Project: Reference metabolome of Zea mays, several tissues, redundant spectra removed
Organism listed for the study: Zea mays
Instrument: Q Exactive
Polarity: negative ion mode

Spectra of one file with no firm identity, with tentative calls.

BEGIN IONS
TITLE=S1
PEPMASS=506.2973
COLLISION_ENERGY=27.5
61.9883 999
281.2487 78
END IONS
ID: Tentative formulas, best first: C24H44NO10- 0.78. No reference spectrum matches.

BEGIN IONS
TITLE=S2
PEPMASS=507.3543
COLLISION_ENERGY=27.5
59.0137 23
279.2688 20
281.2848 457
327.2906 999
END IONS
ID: Precursor loses C6H12O6 to 327.2906. Tentative formulas, best first: C27H47N4O5- 0.10. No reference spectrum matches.

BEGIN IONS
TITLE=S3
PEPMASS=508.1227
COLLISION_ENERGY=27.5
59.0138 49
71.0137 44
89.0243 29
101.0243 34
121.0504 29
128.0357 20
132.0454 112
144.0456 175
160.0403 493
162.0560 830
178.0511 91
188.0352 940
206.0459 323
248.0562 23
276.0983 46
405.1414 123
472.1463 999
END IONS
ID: Precursor loses HCl to 472.1463. Tentative formulas, best first: C20H27ClNO12- 0.18. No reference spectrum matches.

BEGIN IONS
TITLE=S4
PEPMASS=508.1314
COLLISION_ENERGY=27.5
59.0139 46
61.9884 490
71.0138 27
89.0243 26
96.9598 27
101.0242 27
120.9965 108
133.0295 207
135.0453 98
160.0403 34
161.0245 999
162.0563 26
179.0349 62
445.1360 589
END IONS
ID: Tentative formulas, best first: C20H30NO10S2- 0.32; C23H27ClN3O6S- 0.25. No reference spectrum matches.

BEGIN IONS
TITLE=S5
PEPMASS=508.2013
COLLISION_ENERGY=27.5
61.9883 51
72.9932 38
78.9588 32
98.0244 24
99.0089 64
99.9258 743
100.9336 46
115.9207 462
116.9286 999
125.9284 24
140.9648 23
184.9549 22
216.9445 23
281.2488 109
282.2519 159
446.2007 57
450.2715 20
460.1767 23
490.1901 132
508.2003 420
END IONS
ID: Precursor loses H2O to 490.1901. Fragments with one fitting formula: 99.0089 C4H3O3-. Formula: undetermined. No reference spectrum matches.

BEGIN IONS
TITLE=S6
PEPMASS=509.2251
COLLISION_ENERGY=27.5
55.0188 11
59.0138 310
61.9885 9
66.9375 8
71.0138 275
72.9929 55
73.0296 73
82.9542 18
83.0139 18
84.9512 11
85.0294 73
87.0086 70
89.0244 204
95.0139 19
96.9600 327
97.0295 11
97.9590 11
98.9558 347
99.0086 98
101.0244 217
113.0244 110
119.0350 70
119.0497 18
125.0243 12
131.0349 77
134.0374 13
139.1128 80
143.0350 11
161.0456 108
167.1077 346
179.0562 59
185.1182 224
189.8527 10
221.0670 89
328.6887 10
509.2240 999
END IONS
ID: Likely formula C22H38O13 ([M-H]-, ion C22H37O13-).
Peak formulas, by exact mass: 59.0138 C2H3O2-; 71.0138 C3H3O2-; 72.9929 C2HO3-; 73.0296 C3H5O2-; 83.0139 C4H3O2-; 85.0294 C4H5O2-; 87.0086 C3H3O3-; 89.0244 C3H5O3-; 95.0139 C5H3O2-; 99.0086 C4H3O3-; 101.0244 C4H5O3-; 113.0244 C5H5O3-; 119.0350 C4H7O4-; 119.0497 C8H7O-; 131.0349 C5H7O4-; 139.1128 C9H15O-; 161.0456 C6H9O5-; 167.1077 C10H15O2-; 179.0562 C6H11O6-; 185.1182 C10H17O3-; 221.0670 C8H13O7-; 509.2240 C22H37O13- (precursor)

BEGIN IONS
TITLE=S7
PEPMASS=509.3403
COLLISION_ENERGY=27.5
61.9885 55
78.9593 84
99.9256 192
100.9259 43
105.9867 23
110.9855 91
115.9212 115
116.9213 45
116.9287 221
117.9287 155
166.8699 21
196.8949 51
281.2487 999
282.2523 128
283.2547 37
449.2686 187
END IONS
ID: Tentative formulas, best first: C29H50O5P- 0.13. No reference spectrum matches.

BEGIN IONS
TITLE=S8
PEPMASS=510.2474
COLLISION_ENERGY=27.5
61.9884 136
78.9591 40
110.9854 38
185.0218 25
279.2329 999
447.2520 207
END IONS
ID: Tentative formulas, best first: C22H41NO10P- 0.88. Assuming C22H41NO10P-: assigned ions: 279.2329 C18H31O2-, 78.9591 O3P-. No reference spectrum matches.

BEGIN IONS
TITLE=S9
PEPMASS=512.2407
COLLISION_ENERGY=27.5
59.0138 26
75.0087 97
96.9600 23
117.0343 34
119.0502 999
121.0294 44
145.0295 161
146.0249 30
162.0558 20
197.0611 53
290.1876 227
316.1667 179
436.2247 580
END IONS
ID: Tentative composition C27H34N3O7-.
Peak formulas, by exact mass: 75.0087 C2H3O3-; 119.0502 C8H7O-; 121.0294 C7H5O2-; 145.0295 C9H5O2-; 197.0611 C13H9O2-; 290.1876 C16H24N3O2-; 316.1667 C17H22N3O3-

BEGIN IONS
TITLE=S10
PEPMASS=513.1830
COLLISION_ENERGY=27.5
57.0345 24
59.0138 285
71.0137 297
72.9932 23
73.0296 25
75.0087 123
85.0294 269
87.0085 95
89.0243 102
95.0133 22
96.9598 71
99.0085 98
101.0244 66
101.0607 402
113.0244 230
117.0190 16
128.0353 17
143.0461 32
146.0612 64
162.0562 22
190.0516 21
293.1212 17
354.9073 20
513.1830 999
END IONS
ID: Tentative composition C20H33O15-.
Peak formulas, by exact mass: 57.0345 C3H5O-; 59.0138 C2H3O2-; 71.0137 C3H3O2-; 72.9932 C2HO3-; 73.0296 C3H5O2-; 75.0087 C2H3O3-; 85.0294 C4H5O2-; 87.0085 C3H3O3-; 89.0243 C3H5O3-; 95.0133 C5H3O2-; 99.0085 C4H3O3-; 101.0244 C4H5O3-; 101.0607 C5H9O2-; 113.0244 C5H5O3-; 513.1830 C20H33O15- (precursor)

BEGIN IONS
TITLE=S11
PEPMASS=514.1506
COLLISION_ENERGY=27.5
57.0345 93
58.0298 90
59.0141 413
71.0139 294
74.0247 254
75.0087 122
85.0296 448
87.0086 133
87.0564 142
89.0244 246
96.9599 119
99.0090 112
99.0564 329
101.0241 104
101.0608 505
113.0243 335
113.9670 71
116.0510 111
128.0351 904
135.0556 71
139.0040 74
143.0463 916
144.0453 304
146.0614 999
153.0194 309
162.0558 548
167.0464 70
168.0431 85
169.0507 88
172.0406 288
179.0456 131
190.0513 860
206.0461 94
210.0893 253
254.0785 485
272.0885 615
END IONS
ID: Fragments with one fitting formula: 169.0507 C8H9O4-, 143.0463 C5H7N2O3-, 128.0351 C5H6NO3-, 116.0510 C8H6N-, 113.0243 C5H5O3-, 101.0608 C5H9O2-, 101.0241 C4H5O3-, 99.0564 C4H7N2O-, 99.0090 C4H3O3-, 89.0244 C3H5O3-, 87.0564 C3H7N2O-, 87.0086 C3H3O3-, 85.0296 C4H5O2-, 75.0087 C2H3O3-, 74.0247 C2H4NO2-, 71.0139 C3H3O2-, 59.0141 C2H3O2-, 58.0298 C2H4NO-, 57.0345 C3H5O-. Tentative formulas, best first: C21H28N3O10S- 0.11. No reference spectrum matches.

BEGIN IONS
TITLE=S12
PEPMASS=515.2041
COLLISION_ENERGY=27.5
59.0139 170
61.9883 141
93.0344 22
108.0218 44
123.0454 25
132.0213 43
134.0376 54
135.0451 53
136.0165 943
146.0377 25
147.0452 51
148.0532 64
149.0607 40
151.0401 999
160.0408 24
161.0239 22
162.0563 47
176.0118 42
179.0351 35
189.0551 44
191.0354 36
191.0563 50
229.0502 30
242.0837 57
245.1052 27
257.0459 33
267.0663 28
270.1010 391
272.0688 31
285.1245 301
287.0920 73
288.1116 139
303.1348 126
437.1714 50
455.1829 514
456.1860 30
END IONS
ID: Precursor loses C2H4O2 to 455.1829. Fragments with one fitting formula: 59.0139 C2H3O2-. Tentative formulas, best first: C26H31N2O9- 0.20. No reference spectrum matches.

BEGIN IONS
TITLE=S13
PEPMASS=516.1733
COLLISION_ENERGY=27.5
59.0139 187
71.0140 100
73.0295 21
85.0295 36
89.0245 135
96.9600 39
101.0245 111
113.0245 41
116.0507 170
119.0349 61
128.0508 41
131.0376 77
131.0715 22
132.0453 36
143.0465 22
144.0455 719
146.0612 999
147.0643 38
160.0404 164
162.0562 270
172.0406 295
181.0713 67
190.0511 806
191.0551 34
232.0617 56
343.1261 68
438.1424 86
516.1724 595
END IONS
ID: Fragments with one fitting formula: 119.0349 C4H7O4-, 116.0507 C8H6N-, 101.0245 C4H5O3-, 89.0245 C3H5O3-, 71.0140 C3H3O2-, 59.0139 C2H3O2-. Tentative formulas, best first: C22H30NO13- 0.43. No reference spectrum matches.

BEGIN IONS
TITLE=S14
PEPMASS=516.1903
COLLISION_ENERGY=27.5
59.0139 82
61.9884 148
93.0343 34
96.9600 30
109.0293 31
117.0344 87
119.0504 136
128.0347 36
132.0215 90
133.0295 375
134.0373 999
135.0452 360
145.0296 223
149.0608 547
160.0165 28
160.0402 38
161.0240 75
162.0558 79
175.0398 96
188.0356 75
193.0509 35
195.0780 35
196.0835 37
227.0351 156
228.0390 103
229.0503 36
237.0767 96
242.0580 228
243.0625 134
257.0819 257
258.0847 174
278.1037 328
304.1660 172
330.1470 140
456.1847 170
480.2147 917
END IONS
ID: Tentative composition C26H31ClN3O6-.
Peak formulas, by exact mass: 59.0139 C2H3O2-; 117.0344 C8H5O-; 119.0504 C8H7O-; 132.0215 C5H7ClNO-; 133.0295 C8H5O2-; 134.0373 C5H9ClNO-; 135.0452 C8H7O2-; 145.0296 C9H5O2-; 149.0608 C9H9O2-; 161.0240 C9H5O3-; 162.0558 C9H8NO2-; 175.0398 C10H7O3-; 188.0356 C10H6NO3-; 227.0351 C13H7O4-; 228.0390 C5H11ClN3O5-; 237.0767 C12H13O5-; 242.0580 C11H13ClNO3-; 243.0625 C9H11N2O6-; 257.0819 C15H13O4-; 258.0847 C10H14N2O6-•; 278.1037 C14H16NO5-; 304.1660 C16H22N3O3-; 330.1470 C16H25ClNO4-; 480.2147 C26H30N3O6- loss of HCl

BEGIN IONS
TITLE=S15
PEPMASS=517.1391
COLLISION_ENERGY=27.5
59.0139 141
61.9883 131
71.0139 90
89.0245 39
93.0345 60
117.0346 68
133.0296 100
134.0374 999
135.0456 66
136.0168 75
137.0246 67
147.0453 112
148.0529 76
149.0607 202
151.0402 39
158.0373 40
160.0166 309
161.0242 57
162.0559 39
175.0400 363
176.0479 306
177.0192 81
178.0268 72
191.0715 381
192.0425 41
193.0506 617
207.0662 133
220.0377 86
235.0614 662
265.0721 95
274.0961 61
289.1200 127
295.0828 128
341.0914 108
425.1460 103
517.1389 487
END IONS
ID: Fragments with one fitting formula: 93.0345 C6H5O-, 71.0139 C3H3O2-, 59.0139 C2H3O2-. Formula: undetermined. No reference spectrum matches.

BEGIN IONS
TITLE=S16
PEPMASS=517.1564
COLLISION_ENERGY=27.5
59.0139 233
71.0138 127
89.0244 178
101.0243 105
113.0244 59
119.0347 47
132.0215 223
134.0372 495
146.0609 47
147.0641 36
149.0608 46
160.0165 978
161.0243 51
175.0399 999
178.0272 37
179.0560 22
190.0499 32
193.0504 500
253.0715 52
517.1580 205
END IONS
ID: [M-H]- of C22H30O14; a weak lead is COc1cc(C=CC(=O)OCC2OC(CO)(OC3OC(CO)C(O)C(O)C3O)C(O)C2O)ccc1O or something close to it. Class: Cinnamic acids and derivatives.
Peak formulas, by exact mass: 59.0139 C2H3O2-; 71.0138 C3H3O2-; 89.0244 C3H5O3-; 101.0243 C4H5O3-; 113.0244 C5H5O3-; 119.0347 C4H7O4-; 134.0372 C8H6O2-•; 149.0608 C9H9O2-; 161.0243 C9H5O3-; 175.0399 C10H7O3-; 193.0504 C10H9O4-; 253.0715 C12H13O6-; 517.1580 C22H29O14- (precursor)
Chance of each structure for C22H30O14 [M-H]-: Arillatose B, COc1cc(C=CC(=O)OCC2OC(OC3(CO)OC(CO)C(O)C3O)C(O)C(O)C2O)ccc1O: 0.16; COc1cc(C=CC(=O)OCC2OC(CO)(OC3OC(CO)C(O)C(O)C3O)C(O)C2O)ccc1O: 0.07; none of these: 0.77
